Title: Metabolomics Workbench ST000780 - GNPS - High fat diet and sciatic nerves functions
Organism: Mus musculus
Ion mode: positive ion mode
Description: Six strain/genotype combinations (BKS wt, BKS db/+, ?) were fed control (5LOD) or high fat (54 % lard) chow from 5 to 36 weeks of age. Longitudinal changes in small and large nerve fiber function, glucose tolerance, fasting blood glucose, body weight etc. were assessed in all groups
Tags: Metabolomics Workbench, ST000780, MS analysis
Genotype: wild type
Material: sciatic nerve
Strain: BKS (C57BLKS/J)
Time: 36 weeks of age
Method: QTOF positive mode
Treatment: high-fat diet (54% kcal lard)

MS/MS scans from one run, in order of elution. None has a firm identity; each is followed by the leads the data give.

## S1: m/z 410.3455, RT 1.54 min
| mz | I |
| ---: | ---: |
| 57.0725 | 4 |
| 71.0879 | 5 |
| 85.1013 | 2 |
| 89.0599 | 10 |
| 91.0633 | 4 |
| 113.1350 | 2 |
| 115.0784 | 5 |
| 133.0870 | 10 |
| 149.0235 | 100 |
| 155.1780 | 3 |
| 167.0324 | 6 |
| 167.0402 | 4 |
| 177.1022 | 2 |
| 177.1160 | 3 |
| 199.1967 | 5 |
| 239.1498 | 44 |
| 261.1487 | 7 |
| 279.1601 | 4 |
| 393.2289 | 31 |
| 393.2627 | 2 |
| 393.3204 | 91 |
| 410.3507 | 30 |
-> Likely formula C21H44O6 ([M+NH4]+, ion C21H48NO6+). Likely class: Organooxygen compounds. (p = 0.98).
Structure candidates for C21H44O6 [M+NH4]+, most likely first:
2-[2-[2-[2-(2-undecoxyethoxy)ethoxy]ethoxy]ethoxy]ethanol, CCCCCCCCCCCOCCOCCOCCOCCOCCO 0.38
CCCCCCC(C)CCCOCCOCCOCCOCCOCCO 0.10
CCCCCCCC(C)CCOCCOCCOCCOCCOCCO 0.10
CC(C)CCCCCCCCOCCOCCOCCOCCOCCO 0.04
CCCCC(CC)CCCCOCCOCCOCCOCCOCCO 0.03
not listed 0.35
Assigned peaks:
410.3507 C21H48NO6+ precursor
393.3204 C21H45O6+ (NH3 lost)
239.1498 C10H23O6+ (C11H25N lost)

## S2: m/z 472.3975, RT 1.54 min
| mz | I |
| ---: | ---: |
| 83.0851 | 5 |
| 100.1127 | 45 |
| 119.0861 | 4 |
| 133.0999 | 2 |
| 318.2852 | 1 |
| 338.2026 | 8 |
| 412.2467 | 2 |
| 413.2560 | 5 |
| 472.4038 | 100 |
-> Best ion formula, uncertain: C27H54NO5+. (p = 0.60).
Assigned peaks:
472.4038 C27H54NO5+ precursor
119.0861 C9H11+
100.1127 C6H14N+
83.0851 C6H11+

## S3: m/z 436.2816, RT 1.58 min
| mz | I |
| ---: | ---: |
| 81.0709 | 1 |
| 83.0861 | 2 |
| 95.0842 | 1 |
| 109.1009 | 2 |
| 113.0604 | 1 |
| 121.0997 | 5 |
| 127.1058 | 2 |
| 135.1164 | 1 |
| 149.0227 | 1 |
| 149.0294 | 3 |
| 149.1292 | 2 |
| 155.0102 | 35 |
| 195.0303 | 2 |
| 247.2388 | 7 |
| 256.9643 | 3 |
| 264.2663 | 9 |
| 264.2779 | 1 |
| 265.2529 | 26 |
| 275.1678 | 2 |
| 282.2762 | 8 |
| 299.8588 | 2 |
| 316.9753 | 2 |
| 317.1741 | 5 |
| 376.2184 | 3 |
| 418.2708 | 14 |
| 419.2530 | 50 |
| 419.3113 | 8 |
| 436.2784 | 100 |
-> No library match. Candidate ion formulas, none certain: C23H38N3O5+ (64% of fragment height). Precursor loses H2O to 418.2708.

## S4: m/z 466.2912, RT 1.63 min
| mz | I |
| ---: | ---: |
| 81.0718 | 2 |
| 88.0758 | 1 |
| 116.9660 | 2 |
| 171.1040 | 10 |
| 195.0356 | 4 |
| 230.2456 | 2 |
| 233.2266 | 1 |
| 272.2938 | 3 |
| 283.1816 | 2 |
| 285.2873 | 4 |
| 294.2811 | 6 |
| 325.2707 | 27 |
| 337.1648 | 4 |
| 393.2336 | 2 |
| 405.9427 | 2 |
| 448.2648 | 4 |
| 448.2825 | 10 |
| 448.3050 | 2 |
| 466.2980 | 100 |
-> Ion formula C22H45NO7P+; adduct and structure open. (p = 0.92).
Assigned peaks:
466.2980 C22H45NO7P+ precursor
448.2825 C22H43NO6P+ (H2O lost)
294.2811 C19H36NO+ (C3H9O6P lost)
272.2938 C17H38NO+ (C5H7O6P lost)
171.1040 C12H13N+•
88.0758 C4H10NO+

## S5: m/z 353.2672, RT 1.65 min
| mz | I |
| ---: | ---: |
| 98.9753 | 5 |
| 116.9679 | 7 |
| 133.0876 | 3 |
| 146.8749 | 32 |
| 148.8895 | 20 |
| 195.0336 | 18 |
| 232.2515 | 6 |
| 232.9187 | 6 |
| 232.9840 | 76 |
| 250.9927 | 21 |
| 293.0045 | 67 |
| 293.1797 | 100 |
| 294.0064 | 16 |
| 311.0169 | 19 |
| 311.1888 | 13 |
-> Ion formula C21H37O4+; adduct and structure open. Another ion of the same compound would help confirm this. Some main peaks are unassigned, so the spectrum may be mixed.

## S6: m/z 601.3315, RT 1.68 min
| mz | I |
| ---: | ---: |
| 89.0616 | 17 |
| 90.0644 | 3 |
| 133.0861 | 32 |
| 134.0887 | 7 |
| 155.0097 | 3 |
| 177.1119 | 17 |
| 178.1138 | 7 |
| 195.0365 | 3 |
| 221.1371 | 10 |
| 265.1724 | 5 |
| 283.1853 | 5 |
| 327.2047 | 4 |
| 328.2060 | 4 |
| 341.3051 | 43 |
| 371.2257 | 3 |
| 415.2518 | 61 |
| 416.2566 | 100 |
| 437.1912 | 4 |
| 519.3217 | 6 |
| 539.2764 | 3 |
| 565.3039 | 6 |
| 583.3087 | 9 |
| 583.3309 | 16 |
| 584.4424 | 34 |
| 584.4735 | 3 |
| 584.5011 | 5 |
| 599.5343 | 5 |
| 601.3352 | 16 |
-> A weak lead: LPI 18:0, C27H53O12P, [M+H]+. (p = 0.51).
Assigned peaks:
601.3352 C27H54O12P+ precursor
341.3051 C21H41O3+
221.1371 C10H21O5+
177.1119 C8H17O4+
133.0861 C6H13O3+

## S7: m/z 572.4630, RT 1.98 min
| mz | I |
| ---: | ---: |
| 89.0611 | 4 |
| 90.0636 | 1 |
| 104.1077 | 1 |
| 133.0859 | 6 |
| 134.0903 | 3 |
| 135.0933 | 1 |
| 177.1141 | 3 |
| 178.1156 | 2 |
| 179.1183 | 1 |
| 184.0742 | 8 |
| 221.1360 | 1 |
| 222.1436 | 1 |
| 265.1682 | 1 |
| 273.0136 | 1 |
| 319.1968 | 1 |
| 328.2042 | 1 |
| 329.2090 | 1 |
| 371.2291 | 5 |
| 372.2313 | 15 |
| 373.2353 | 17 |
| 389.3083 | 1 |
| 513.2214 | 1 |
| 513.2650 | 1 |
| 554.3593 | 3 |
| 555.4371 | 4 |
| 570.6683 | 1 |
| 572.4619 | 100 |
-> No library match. No formula scored well. Precursor loses NH3 to 555.4371. Small ions: 104.1077 C5H14NO+, 89.0611 C4H9O2+. Often a marker: 89.0611 (polyethylene glycol unit); isomers are possible.

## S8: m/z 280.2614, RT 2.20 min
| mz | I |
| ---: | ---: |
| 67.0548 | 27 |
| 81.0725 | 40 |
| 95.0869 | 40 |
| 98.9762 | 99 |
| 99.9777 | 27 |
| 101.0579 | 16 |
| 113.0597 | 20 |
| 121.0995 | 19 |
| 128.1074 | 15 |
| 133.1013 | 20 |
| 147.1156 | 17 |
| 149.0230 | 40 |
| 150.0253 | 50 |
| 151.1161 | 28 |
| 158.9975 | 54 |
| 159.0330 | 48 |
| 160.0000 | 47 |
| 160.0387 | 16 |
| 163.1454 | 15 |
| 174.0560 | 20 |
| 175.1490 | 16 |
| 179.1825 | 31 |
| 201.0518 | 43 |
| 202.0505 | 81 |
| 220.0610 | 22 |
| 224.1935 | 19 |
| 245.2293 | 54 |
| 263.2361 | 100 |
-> Best ion formula, uncertain: C18H34NO+.

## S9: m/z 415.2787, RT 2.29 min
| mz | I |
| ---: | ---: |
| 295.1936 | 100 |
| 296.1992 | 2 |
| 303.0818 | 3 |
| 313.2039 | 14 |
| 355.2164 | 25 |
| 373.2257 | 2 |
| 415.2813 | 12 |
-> Best ion formula, uncertain: C21H44KO5+. Another ion of the same compound would help confirm this. Some main peaks are unassigned, so the spectrum may be mixed.

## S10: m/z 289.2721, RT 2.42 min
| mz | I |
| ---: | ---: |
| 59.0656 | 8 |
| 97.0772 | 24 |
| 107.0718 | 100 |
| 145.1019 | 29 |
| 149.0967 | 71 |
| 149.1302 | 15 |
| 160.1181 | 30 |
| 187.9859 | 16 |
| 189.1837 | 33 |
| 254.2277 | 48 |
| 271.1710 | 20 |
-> Best ion formula, uncertain: C17H37O3+. This scan alone may not settle the call.

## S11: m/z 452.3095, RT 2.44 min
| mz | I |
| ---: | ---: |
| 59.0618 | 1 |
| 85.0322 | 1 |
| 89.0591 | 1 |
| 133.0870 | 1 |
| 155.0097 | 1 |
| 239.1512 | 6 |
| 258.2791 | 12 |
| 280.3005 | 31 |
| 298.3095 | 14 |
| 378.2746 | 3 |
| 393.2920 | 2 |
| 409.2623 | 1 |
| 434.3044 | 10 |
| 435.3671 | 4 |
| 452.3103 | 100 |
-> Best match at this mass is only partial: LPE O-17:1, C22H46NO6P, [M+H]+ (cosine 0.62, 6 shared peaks). Candidate ion formulas, none certain: C24H42N3O5+ (80% of fragment height).

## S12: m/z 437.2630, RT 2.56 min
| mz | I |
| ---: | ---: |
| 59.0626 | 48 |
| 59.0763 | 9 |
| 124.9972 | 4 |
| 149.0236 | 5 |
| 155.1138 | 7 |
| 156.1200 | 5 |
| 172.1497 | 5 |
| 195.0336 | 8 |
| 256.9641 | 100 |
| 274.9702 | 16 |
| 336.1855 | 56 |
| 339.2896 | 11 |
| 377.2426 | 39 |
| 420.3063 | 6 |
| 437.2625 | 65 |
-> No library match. No formula scored well. Precursor loses C2H4O2 to 377.2426, H3PO4 to 339.2896.

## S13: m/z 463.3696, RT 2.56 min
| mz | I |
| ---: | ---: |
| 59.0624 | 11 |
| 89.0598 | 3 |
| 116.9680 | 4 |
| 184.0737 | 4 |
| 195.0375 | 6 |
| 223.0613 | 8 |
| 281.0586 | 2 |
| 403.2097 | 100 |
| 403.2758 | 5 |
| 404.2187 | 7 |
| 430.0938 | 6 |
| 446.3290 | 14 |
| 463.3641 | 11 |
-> Best ion formula, uncertain: C24H51N2O6+. Another ion of the same compound would help confirm this. Some main peaks are unassigned, so the spectrum may be mixed.

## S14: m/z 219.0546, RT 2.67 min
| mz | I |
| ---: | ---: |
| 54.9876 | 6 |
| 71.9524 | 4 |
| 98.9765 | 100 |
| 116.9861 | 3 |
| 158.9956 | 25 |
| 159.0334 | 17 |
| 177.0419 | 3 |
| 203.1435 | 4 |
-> Reads as metal adduct ion. (p = 0.60)

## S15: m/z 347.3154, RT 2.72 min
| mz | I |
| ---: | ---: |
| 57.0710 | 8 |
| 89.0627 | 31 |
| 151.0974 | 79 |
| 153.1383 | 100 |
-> Best ion formula, uncertain: C20H43O4+. Another ion of the same compound would help confirm this.
